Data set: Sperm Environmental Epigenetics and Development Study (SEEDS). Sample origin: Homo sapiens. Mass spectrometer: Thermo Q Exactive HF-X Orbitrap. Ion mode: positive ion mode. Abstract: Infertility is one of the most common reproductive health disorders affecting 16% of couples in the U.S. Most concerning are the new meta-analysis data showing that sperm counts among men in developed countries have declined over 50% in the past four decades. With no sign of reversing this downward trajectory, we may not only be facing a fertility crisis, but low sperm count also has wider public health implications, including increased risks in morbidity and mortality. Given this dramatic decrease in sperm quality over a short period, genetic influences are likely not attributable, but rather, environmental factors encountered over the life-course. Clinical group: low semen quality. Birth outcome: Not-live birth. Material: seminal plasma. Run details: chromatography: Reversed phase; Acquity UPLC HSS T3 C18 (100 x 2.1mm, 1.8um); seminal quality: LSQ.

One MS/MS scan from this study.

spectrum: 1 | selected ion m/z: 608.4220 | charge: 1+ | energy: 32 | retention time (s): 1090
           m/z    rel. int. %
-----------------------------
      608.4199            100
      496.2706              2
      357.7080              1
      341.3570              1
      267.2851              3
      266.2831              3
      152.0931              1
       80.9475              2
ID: Best ion formula, uncertain: C36H60NNaO3P+. This ion alone may not settle the call.
